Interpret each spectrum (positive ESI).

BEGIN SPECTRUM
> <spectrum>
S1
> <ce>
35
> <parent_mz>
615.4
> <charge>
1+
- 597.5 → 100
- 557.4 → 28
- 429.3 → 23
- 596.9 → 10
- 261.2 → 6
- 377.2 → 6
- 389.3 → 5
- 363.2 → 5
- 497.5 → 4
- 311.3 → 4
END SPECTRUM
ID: Ion formula probably C40H55O5+. This ion alone may not settle the call. It comes off at 99.6 min.

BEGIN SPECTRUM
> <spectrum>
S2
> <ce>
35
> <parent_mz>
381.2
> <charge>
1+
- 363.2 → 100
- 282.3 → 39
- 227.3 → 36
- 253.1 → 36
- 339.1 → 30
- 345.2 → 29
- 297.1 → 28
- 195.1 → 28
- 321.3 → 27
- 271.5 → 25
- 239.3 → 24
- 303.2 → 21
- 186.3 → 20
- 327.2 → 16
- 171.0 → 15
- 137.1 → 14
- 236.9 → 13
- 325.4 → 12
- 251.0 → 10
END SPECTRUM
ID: Ion formula probably C18H29N4O5+. The call may need more than this one scan. It comes off at 103.2 min.

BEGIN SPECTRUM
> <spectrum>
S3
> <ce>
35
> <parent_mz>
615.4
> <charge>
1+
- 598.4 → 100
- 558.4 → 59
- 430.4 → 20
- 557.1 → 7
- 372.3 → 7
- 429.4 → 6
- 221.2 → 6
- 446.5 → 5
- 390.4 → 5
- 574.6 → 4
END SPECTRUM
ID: Ion formula probably C40H55O5+. This ion alone may not settle the call. It comes off at 99.6 min.

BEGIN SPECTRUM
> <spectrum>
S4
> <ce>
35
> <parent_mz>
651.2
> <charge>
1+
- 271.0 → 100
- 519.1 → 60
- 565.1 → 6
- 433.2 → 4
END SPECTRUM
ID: Ion formula probably C29H31O17+. The call may need more than this one scan. It comes off at 99.8 min.

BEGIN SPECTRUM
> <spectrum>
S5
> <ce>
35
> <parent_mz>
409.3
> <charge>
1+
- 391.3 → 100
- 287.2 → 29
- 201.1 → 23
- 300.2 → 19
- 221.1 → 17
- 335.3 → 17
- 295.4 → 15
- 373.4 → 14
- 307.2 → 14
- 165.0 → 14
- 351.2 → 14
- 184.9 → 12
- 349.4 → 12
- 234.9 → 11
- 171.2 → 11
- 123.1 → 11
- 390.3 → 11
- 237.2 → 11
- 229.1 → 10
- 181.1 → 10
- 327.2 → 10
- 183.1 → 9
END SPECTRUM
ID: Ion formula probably C27H37O3+. This scan alone may not settle the call. It comes off at 98.4 min.

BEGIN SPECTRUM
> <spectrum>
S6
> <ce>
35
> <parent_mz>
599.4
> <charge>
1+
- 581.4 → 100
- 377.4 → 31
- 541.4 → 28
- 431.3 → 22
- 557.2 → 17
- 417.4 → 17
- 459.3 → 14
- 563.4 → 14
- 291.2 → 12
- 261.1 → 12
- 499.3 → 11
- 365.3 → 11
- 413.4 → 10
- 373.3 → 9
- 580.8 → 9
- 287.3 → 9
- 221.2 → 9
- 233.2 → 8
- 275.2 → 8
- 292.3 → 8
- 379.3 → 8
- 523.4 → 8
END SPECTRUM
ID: Ion formula probably C40H55O4+. The call may need more than this one scan. It comes off at 100.0 min.

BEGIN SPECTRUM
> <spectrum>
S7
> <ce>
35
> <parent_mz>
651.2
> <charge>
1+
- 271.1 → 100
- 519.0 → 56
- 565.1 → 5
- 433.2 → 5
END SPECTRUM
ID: Ion formula probably C29H31O17+. The call may need more than this one scan. It comes off at 99.7 min.

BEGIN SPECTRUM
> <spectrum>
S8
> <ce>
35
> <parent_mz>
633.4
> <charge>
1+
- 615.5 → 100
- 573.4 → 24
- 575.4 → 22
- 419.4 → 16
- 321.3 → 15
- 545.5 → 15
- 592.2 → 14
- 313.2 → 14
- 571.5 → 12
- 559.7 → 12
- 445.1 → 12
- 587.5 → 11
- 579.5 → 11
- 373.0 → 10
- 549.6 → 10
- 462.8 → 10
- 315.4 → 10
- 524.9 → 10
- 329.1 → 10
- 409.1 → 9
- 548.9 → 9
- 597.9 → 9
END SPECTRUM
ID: Ion formula probably C40H57O6+. The call may need more than this one scan. It comes off at 99.9 min.

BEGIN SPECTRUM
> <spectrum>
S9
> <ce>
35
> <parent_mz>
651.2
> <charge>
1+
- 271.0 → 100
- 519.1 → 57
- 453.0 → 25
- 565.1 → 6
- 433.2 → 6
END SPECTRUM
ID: Ion formula probably C29H31O17+. The call may need more than this one scan. The spectrum may be mixed. It comes off at 99.0 min.

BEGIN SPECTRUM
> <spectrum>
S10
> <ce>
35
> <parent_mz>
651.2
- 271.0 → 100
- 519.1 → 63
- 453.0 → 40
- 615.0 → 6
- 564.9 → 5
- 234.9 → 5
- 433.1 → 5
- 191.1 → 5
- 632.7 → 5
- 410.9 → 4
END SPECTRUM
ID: Ion formula probably C29H31O17+. The call may need more than this one scan. The spectrum may be mixed. It comes off at 99.0 min.

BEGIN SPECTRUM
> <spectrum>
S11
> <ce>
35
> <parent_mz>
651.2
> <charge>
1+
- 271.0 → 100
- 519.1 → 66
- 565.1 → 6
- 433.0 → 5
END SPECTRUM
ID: Ion formula probably C29H31O17+. The call may need more than this one scan. It comes off at 100.3 min.

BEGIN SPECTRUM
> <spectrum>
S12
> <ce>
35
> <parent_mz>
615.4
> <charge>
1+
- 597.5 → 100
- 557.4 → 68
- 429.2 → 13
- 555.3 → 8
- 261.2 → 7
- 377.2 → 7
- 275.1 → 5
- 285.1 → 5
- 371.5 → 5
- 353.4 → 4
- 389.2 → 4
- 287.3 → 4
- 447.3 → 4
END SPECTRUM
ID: Ion formula probably C40H55O5+. The call may need more than this one scan. It comes off at 100.2 min.

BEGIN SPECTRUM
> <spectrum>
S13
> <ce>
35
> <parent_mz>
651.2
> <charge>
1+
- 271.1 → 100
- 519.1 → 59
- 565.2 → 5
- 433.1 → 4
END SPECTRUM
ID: Ion formula probably C29H31O17+. The call may need more than this one scan. It comes off at 100.3 min.

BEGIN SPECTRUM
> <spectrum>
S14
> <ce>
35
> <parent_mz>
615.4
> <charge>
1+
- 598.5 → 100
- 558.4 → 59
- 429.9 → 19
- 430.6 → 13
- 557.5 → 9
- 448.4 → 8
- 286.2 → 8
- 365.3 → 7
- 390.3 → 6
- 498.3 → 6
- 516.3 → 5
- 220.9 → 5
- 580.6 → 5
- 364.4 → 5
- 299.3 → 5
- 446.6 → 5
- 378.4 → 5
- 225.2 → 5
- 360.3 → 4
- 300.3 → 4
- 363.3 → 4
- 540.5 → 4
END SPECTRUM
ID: Ion formula probably C40H55O5+. This ion alone may not settle the call. It comes off at 99.6 min.

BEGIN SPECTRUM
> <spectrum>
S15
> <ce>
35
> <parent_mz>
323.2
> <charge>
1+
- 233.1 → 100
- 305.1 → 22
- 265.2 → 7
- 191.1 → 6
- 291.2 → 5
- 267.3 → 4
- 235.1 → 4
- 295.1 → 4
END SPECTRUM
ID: Ion formula probably C14H27O8+. The call may need more than this one scan. It comes off at 100.1 min.

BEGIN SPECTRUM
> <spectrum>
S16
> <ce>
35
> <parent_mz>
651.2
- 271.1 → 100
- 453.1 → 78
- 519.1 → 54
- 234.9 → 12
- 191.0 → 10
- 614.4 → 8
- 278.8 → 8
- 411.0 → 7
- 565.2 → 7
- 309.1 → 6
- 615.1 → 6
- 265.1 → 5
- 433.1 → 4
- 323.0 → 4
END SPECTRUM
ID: Ion formula probably C29H31O17+. The call may need more than this one scan. The spectrum may be mixed. It comes off at 98.4 min.

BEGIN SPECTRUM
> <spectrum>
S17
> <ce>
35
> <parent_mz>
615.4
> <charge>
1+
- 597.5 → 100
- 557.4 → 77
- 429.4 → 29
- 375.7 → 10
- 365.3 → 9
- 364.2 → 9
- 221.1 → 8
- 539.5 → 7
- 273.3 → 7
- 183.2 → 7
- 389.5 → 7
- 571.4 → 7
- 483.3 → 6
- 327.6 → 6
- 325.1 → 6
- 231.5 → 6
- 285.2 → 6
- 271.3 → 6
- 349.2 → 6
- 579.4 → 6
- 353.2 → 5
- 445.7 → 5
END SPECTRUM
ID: Ion formula probably C40H55O5+. The call may need more than this one scan. It comes off at 100.9 min.

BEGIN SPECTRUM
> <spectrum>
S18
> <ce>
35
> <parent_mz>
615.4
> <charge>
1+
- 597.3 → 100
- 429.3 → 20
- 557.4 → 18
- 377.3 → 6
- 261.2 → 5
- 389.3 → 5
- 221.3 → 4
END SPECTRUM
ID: Ion formula probably C40H55O5+. This ion alone may not settle the call. It comes off at 99.7 min.

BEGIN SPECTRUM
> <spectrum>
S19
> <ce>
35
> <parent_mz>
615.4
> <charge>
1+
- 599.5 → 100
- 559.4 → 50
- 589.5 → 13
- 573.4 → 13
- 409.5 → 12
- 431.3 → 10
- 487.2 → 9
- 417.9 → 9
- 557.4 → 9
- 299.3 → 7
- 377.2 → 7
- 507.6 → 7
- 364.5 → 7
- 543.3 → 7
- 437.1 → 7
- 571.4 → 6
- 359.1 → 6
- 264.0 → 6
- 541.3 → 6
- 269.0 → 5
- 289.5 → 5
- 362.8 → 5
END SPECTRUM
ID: Ion formula probably C40H55O5+. The call may need more than this one scan. It comes off at 99.4 min.

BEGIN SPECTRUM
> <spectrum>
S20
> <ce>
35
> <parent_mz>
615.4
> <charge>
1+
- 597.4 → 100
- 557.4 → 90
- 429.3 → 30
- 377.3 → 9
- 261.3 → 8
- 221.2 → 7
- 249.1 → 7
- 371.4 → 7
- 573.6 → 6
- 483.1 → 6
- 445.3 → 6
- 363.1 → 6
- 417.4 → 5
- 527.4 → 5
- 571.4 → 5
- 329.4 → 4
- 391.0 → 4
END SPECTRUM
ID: Ion formula probably C40H55O5+. The call may need more than this one scan. It comes off at 100.3 min.

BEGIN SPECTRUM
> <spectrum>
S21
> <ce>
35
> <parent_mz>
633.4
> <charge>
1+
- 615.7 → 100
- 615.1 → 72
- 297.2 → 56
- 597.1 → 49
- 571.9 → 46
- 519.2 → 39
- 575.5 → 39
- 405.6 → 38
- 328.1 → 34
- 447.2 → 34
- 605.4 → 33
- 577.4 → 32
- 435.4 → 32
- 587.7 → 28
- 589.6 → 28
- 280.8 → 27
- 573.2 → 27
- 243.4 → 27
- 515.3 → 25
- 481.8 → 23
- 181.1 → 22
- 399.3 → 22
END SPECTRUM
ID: Ion formula probably C40H57O6+. This scan alone may not settle the call. It comes off at 99.8 min.

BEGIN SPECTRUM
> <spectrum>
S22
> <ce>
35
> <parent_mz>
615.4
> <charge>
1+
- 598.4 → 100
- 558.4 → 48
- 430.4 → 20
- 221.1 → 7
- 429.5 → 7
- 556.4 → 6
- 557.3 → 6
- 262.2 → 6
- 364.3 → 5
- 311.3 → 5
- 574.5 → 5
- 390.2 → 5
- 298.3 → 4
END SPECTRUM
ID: Ion formula probably C40H55O5+. This ion alone may not settle the call. It comes off at 99.7 min.

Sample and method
Listed for the study as a whole: Petroselinum crispum, blank sample
Acquired on: LTQ-FT (Thermo Fisher Scientific)
This injection: organism: Petroselinum crispum; tissue: shoot; treatment: greenhouse grown, 15N labeled
Study: LC-MS analysis of parsley
Repository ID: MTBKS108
